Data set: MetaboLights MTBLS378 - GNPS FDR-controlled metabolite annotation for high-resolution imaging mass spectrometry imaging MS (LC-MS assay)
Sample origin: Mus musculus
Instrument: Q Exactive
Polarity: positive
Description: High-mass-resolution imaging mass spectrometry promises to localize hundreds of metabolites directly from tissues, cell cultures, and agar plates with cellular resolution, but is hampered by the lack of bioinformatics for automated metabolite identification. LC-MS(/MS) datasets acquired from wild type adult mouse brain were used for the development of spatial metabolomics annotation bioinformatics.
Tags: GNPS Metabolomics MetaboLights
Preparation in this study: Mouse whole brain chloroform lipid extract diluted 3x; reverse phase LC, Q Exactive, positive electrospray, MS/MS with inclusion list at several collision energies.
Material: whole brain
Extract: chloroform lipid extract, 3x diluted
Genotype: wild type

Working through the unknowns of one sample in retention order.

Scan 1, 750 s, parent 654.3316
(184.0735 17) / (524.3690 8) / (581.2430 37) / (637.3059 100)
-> Ion C33H54NO8P2+, likely [M+NH4]+ of C33H50O8P2; structure open. This scan alone may not settle the call. Confidence 0.75.
Candidates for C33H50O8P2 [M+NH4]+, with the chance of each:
CC(C)(C)c1ccc(OP2(=O)OCC3(CO2)COP(=O)(Oc2ccc(C(C)(C)C)cc2C(C)(C)C)OC3)c(C(C)(C)C)c1, p=0.32
CC(C)(C)c1cccc(C(C)(C)C)c1OP1(=O)OCC2(CO1)COP(=O)(Oc1c(C(C)(C)C)cccc1C(C)(C)C)OC2 (in silico), p=0.04
other, p=0.64
Peak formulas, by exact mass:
637.3059: C33H51O8P2+
581.2430: C29H43O8P2+

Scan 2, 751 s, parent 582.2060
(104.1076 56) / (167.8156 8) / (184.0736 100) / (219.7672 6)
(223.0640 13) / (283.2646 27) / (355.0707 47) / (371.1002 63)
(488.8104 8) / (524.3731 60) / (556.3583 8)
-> Reads as siloxane background ion. This scan alone may not settle the call. Confidence 0.90.

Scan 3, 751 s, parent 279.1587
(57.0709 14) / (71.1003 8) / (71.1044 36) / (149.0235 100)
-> Tentatively Dibutyl phthalate, CCCCOC(=O)c1ccccc1C(=O)OCCCC or a related isomer (C16H22O4, [M+H]+). Class: Benzene and substituted derivatives. Confidence 0.55.
Candidates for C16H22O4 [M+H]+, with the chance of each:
Dibutyl phthalate, CCCCOC(=O)c1ccccc1C(=O)OCCCC, p=0.55
Butyl isobutyl phthalate, CCCCOC(=O)c1ccccc1C(=O)OCC(C)C, p=0.17
Diisobutyl phthalate, CC(C)COC(=O)c1ccccc1C(=O)OCC(C)C, p=0.06
Octyl hydrogen phthalate, CCCCCCCCOC(=O)c1ccccc1C(=O)O, p=0.06
other, p=0.16
Peak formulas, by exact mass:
149.0235: C8H5O3+
57.0709: C4H9+

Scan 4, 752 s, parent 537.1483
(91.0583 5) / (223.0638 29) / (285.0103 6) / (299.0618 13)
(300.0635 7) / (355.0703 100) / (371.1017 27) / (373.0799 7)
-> Reads as siloxane background ion. Confidence 0.95.

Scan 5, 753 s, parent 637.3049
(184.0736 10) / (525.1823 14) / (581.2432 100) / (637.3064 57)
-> Best ion formula, uncertain: C33H51O8P2+. This ion alone may not settle the call. Confidence 0.75.
Peak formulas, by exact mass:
637.3064: C33H51O8P2+ (precursor)
581.2432: C29H43O8P2+
525.1823: C25H35O8P2+

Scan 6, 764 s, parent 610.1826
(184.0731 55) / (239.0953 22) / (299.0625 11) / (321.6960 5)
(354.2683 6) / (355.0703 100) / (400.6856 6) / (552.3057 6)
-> Reads as siloxane background ion. Confidence 0.95.

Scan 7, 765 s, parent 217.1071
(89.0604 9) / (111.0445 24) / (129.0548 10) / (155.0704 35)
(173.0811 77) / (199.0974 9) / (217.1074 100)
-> Tentatively Lactone G (AA-DEG), O=C1CCCCC(=O)OCCOCCO1 (C10H16O5, [M+H]+). This scan alone may not settle the call. Confidence 0.58.
Candidates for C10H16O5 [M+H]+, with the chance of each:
Lactone G (AA-DEG), O=C1CCCCC(=O)OCCOCCO1, p=0.58
other, p=0.42
Peak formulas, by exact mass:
217.1074: C10H17O5+ (precursor)
199.0974: C10H15O4+
173.0811: C8H13O4+
155.0704: C8H11O3+
129.0548: C6H9O3+
111.0445: C6H7O2+
89.0604: C4H9O2+

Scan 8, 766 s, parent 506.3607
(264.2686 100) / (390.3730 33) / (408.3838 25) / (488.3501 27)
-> Probably CerP 26:1;O2, C26H52NO6P, as [M+H]+. Confidence 0.79.
Peak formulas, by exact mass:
488.3501: C26H51NO5P+
408.3838: C26H50NO2+
264.2686: C18H34N+

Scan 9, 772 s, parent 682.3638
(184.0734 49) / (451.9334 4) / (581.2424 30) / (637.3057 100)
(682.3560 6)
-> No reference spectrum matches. Tentative formulas, best first: C44H48N3O4+ (68% of fragment height). Neutral losses: C2H7N to 637.3057.

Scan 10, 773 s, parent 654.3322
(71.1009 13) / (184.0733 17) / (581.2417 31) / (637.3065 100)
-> Ion C33H54NO8P2+, likely [M+NH4]+ of C33H50O8P2; structure open. This scan alone may not settle the call. Confidence 0.74.
Candidates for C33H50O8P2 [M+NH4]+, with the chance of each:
CC(C)(C)c1ccc(OP2(=O)OCC3(CO2)COP(=O)(Oc2ccc(C(C)(C)C)cc2C(C)(C)C)OC3)c(C(C)(C)C)c1, p=0.32
CC(C)(C)c1cccc(C(C)(C)C)c1OP1(=O)OCC2(CO1)COP(=O)(Oc1c(C(C)(C)C)cccc1C(C)(C)C)OC2 (in silico), p=0.04
other, p=0.64
Peak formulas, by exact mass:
637.3065: C33H51O8P2+
581.2417: C29H43O8P2+

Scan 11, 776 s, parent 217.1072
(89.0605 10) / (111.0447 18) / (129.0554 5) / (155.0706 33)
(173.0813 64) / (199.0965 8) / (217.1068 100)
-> Composition C10H17O5+; not identified further. This scan alone may not settle the call. Confidence 0.97.
Peak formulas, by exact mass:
217.1068: C10H17O5+ (precursor)
199.0965: C10H15O4+
173.0813: C8H13O4+
155.0706: C8H11O3+
129.0554: C6H9O3+
111.0447: C6H7O2+
89.0605: C4H9O2+

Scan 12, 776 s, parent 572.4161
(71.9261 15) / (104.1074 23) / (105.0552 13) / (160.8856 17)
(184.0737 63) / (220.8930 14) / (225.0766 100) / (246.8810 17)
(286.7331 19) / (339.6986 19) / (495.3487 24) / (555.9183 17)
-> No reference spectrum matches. No confident formula. Small ions: 105.0552 C4H9O3+, 104.1074 C5H14NO+. Commonly read as 104.1074 (choline), though other structures fit.

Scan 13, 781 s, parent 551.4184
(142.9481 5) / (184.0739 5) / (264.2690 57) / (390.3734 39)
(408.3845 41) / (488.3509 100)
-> Best ion formula, uncertain: C28H60N2O6P+. Confidence 0.67.
Candidates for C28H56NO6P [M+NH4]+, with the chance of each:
CCCCCCCCCCCCCC=CC(O)C(COP(=O)(O)OCC)NC(=O)CCCCCCC (in silico), p=0.09
other, p=0.91
Peak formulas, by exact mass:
488.3509: C26H51NO5P+
408.3845: C26H50NO2+
390.3734: C26H48NO+
264.2690: C18H34N+

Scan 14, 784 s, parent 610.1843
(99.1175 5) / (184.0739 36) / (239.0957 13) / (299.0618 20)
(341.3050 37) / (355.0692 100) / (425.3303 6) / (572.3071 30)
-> Reads as siloxane background ion. Confidence 0.95.

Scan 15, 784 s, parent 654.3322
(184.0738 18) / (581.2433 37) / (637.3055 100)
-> Ion C33H54NO8P2+, likely [M+NH4]+ of C33H50O8P2; structure open. This scan alone may not settle the call. Confidence 0.75.
Candidates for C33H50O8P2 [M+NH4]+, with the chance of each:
CC(C)(C)c1ccc(OP2(=O)OCC3(CO2)COP(=O)(Oc2ccc(C(C)(C)C)cc2C(C)(C)C)OC3)c(C(C)(C)C)c1, p=0.32
CC(C)(C)c1cccc(C(C)(C)C)c1OP1(=O)OCC2(CO1)COP(=O)(Oc1c(C(C)(C)C)cccc1C(C)(C)C)OC2 (in silico), p=0.04
other, p=0.64
Peak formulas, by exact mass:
637.3055: C33H51O8P2+
581.2433: C29H43O8P2+

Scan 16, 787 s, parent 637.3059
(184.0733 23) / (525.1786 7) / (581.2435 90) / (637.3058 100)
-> Best ion formula, uncertain: C33H51O8P2+. This ion alone may not settle the call. Confidence 0.71.
Peak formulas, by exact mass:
637.3058: C33H51O8P2+ (precursor)
581.2435: C29H43O8P2+
525.1786: C25H35O8P2+

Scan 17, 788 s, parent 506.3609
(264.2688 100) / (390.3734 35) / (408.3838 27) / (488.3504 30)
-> Probably CerP 26:1;O2, C26H52NO6P, as [M+H]+. Confidence 0.80.
Peak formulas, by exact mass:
488.3504: C26H51NO5P+
408.3838: C26H50NO2+
264.2688: C18H34N+

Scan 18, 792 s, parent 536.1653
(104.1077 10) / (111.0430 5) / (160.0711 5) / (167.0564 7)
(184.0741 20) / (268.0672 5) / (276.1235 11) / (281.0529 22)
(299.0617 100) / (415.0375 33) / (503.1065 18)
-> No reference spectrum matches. No confident formula. Small ions: 167.0564 C6H7N4O2+, 104.1077 C5H14NO+.

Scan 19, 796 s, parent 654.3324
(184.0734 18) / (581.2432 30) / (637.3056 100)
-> Ion C33H54NO8P2+, likely [M+NH4]+ of C33H50O8P2; structure open. This scan alone may not settle the call. Confidence 0.75.
Candidates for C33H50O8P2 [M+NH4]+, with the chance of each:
CC(C)(C)c1ccc(OP2(=O)OCC3(CO2)COP(=O)(Oc2ccc(C(C)(C)C)cc2C(C)(C)C)OC3)c(C(C)(C)C)c1, p=0.32
CC(C)(C)c1cccc(C(C)(C)C)c1OP1(=O)OCC2(CO1)COP(=O)(Oc1c(C(C)(C)C)cccc1C(C)(C)C)OC2 (in silico), p=0.04
other, p=0.64
Peak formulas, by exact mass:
637.3056: C33H51O8P2+
581.2432: C29H43O8P2+

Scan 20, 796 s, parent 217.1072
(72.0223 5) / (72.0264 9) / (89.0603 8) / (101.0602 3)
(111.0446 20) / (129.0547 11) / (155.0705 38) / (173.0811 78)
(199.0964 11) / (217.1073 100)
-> Tentatively Lactone G (AA-DEG), O=C1CCCCC(=O)OCCOCCO1 (C10H16O5, [M+H]+). This scan alone may not settle the call. Confidence 0.58.
Candidates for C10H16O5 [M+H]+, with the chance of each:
Lactone G (AA-DEG), O=C1CCCCC(=O)OCCOCCO1, p=0.58
other, p=0.42
Peak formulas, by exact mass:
217.1073: C10H17O5+ (precursor)
199.0964: C10H15O4+
173.0811: C8H13O4+
155.0705: C8H11O3+
129.0547: C6H9O3+
111.0446: C6H7O2+
101.0602: C5H9O2+
89.0603: C4H9O2+

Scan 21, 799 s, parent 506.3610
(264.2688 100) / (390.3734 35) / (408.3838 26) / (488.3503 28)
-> Probably CerP 26:1;O2, C26H52NO6P, as [M+H]+. Confidence 0.80.
Peak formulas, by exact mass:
488.3503: C26H51NO5P+
408.3838: C26H50NO2+
264.2688: C18H34N+

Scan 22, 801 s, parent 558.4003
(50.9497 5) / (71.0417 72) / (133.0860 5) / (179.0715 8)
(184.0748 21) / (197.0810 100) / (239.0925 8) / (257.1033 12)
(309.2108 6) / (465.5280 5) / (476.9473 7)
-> Best ion formula, uncertain: C30H56NO8+. Confidence 0.73.
Peak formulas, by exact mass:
257.1033: C12H17O6+
239.0925: C12H15O5+
197.0810: C10H13O4+

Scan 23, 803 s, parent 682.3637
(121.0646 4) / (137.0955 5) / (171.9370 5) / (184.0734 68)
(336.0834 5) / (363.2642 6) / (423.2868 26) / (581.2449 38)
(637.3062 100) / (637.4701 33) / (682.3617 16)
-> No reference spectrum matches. Tentative formulas, best first: C44H48N3O4+ (73% of fragment height). Neutral losses: C2H7N to 637.3062.

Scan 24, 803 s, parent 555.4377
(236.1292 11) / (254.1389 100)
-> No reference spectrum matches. Tentative formulas, best first: C31H59N2O6+ (72% of fragment height).

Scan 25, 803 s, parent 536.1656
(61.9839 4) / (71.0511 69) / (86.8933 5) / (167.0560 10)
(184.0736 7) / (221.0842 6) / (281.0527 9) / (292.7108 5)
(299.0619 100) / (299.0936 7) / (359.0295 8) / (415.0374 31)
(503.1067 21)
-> Reads as siloxane background ion. Confidence 0.95.
